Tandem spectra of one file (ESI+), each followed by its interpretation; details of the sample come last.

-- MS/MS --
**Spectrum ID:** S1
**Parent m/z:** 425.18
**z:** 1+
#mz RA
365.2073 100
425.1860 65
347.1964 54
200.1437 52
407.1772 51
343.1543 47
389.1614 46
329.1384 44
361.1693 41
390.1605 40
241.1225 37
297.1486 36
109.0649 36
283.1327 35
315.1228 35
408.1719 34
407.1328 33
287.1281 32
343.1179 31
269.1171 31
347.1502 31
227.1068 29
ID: Low-mass fragments fit 109.0649 C7H9O+. No confident formula. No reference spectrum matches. tR 304 s.

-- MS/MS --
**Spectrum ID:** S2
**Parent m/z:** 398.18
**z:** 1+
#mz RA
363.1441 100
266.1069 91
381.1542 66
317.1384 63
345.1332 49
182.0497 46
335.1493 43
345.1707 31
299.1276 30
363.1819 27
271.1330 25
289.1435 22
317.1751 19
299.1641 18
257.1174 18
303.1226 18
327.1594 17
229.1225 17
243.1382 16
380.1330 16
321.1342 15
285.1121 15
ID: No confident formula. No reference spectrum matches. tR 304 s.

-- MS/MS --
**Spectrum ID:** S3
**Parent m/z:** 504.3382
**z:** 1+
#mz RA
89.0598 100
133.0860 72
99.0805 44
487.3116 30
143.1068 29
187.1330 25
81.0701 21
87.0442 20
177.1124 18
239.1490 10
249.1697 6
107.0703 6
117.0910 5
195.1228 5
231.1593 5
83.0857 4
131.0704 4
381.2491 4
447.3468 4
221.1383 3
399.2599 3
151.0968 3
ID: Low-mass fragments fit 143.1068 C8H15O2+, 133.0860 C6H13O3+, 107.0703 C4H11O3+, 99.0805 C6H11O+, 89.0598 C4H9O2+, 87.0442 C4H7O2+, 81.0701 C6H9+. Often a marker: 133.0860 (polyethylene glycol unit), 89.0598 (polyethylene glycol unit); isomers are possible. No confident formula. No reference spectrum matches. tR 305 s.

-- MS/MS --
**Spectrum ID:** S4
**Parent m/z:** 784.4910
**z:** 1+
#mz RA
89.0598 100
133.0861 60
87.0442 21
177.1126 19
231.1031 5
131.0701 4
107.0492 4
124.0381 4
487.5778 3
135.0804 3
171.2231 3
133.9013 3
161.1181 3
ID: Low-mass fragments fit 133.0861 C6H13O3+, 89.0598 C4H9O2+, 87.0442 C4H7O2+. Often a marker: 133.0861 (polyethylene glycol unit), 89.0598 (polyethylene glycol unit); isomers are possible. No confident formula. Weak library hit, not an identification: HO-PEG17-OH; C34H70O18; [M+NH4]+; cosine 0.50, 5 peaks. tR 307 s.

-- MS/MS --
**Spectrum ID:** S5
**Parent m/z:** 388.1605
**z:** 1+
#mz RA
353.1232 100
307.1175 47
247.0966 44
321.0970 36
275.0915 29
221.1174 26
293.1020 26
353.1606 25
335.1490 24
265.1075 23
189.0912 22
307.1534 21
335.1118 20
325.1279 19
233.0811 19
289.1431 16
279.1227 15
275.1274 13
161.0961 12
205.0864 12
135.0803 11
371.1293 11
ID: Low-mass fragments fit 135.0803 C9H11O+. No confident formula. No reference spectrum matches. tR 307 s.

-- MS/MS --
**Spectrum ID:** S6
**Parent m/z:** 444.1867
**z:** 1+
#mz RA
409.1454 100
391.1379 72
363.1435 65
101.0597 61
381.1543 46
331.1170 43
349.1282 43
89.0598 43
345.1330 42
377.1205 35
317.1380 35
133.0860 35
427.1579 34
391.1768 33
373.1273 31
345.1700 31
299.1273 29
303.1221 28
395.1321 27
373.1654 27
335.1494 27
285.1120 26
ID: Low-mass fragments fit 133.0860 C6H13O3+, 101.0597 C5H9O2+, 89.0598 C4H9O2+. Often a marker: 133.0860 (polyethylene glycol unit), 89.0598 (polyethylene glycol unit); isomers are possible. No confident formula. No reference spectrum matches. tR 308 s.

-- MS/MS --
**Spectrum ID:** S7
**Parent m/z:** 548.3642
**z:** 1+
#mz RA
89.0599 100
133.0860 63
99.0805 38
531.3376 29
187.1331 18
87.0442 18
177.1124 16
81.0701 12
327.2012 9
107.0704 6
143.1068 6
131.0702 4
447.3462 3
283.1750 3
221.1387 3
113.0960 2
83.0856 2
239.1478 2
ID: Low-mass fragments fit 143.1068 C8H15O2+, 133.0860 C6H13O3+, 107.0704 C4H11O3+, 99.0805 C6H11O+, 89.0599 C4H9O2+, 87.0442 C4H7O2+, 81.0701 C6H9+. Often a marker: 133.0860 (polyethylene glycol unit), 89.0599 (polyethylene glycol unit); isomers are possible. No confident formula. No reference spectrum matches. tR 309 s.

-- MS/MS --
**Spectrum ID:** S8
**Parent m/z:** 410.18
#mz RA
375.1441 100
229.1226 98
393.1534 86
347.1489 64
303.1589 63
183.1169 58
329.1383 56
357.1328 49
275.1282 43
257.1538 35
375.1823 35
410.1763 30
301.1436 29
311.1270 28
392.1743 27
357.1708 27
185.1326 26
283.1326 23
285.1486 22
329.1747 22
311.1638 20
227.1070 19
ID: No confident formula. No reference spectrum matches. tR 310 s.

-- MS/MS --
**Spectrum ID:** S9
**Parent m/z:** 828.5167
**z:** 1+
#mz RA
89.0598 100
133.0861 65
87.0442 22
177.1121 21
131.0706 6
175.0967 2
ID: Low-mass fragments fit 133.0861 C6H13O3+, 131.0706 C6H11O3+, 89.0598 C4H9O2+, 87.0442 C4H7O2+. Often a marker: 133.0861 (polyethylene glycol unit), 89.0598 (polyethylene glycol unit); isomers are possible. No confident formula. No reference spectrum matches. tR 312 s.

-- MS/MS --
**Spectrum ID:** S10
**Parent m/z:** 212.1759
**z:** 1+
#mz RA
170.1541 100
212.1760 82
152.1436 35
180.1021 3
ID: Low-mass fragments fit 170.1541 C10H20NO+, 152.1436 C10H18N+. No confident formula. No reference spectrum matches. tR 313 s.

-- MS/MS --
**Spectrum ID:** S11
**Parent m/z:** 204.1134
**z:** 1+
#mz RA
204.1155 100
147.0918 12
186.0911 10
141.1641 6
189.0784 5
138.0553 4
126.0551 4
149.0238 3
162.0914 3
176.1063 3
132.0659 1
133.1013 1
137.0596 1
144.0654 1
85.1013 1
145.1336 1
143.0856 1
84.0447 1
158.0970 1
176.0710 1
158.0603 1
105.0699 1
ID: Low-mass fragments fit 158.0970 C11H12N+, 147.0918 C9H11N2+, 143.0856 C11H11+, 133.1013 C10H13+, 105.0699 C8H9+, 85.1013 C6H13+, 84.0447 C4H6NO+. No confident formula. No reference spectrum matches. tR 315 s.

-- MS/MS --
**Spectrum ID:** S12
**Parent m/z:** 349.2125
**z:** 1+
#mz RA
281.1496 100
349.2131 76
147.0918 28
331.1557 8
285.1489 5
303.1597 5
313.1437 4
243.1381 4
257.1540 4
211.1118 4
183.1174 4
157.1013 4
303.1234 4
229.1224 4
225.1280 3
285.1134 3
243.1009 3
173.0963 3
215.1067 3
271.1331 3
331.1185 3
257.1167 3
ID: Low-mass fragments fit 147.0918 C9H11N2+. No confident formula. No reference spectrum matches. tR 317 s.

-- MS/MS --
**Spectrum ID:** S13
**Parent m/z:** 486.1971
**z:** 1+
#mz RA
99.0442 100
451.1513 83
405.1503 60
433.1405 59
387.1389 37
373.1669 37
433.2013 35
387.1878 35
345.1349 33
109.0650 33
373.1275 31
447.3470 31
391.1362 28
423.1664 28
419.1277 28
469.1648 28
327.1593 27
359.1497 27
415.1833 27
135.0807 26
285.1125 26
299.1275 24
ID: Low-mass fragments fit 135.0807 C9H11O+, 109.0650 C7H9O+, 99.0442 C5H7O2+. No confident formula. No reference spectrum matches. tR 318 s.

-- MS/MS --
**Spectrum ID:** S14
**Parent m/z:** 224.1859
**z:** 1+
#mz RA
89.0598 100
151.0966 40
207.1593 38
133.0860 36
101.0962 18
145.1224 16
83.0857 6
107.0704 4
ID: Low-mass fragments fit 151.0966 C6H15O4+. No confident formula. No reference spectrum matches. tR 318 s.

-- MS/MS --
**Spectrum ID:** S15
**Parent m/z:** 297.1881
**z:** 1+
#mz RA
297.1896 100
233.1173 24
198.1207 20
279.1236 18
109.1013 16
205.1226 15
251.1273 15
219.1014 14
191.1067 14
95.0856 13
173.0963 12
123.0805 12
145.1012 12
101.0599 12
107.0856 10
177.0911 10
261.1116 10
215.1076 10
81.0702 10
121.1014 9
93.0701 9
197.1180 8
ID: Low-mass fragments fit 123.0805 C8H11O+, 121.1014 C9H13+, 109.1013 C8H13+, 107.0856 C8H11+, 101.0599 C5H9O2+, 95.0856 C7H11+, 93.0701 C7H9+, 81.0702 C6H9+. No confident formula. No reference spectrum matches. tR 319 s.

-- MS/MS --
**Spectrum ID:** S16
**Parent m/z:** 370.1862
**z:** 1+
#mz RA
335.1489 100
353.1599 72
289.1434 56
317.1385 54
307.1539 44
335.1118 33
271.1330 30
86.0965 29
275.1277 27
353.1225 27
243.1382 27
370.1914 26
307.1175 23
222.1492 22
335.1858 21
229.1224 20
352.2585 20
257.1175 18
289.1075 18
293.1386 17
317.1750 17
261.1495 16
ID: Low-mass fragments fit 86.0965 C5H12N+. Often a marker: 86.0965 (leucine or isoleucine immonium); isomers are possible. No confident formula. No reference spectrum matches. tR 321 s.

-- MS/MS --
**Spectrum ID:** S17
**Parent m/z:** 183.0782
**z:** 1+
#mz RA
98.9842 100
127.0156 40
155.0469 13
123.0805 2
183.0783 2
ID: No confident formula. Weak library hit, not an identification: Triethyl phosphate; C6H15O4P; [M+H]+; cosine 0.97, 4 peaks. tR 322 s.

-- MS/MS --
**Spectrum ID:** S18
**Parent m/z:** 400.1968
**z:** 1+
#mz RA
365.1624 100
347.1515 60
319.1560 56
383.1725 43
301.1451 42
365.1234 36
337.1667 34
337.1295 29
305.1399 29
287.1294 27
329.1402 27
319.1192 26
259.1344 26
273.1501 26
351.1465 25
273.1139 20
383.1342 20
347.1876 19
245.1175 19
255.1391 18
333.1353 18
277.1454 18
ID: No confident formula. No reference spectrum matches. tR 322 s.

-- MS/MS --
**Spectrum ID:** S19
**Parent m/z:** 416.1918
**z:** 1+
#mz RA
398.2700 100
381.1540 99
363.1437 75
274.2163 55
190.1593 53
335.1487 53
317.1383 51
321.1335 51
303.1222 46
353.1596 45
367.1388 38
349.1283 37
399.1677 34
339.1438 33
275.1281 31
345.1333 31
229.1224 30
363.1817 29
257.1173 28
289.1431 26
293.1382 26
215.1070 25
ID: No confident formula. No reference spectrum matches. tR 324 s.

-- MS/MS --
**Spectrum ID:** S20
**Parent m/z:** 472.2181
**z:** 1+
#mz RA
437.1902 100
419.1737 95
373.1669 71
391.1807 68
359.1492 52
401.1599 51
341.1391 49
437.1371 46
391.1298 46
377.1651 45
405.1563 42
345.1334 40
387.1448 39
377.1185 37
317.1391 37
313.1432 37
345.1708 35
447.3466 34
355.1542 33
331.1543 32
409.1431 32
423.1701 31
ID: No confident formula. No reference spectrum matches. tR 325 s.

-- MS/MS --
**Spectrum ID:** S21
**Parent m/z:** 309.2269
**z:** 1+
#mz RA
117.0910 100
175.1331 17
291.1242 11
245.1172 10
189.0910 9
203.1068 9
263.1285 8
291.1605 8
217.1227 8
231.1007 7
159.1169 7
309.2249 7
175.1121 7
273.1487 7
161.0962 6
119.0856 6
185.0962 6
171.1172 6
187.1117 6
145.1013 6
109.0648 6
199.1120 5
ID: Low-mass fragments fit 117.0910 C6H13O2+, 109.0648 C7H9O+. No confident formula. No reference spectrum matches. tR 325 s.

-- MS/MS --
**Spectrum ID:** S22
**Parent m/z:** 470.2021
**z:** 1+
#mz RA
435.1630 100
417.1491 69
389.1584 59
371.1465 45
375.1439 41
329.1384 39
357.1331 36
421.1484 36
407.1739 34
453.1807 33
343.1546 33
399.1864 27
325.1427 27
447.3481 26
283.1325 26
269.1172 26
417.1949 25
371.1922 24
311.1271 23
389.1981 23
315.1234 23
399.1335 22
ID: No confident formula. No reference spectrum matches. tR 325 s.

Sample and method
Source given for the study: environmental samples
Acquired on: Q Exactive
Extract: solid-phase extraction (PPL)
Setting: coral reef, Moorea
Material: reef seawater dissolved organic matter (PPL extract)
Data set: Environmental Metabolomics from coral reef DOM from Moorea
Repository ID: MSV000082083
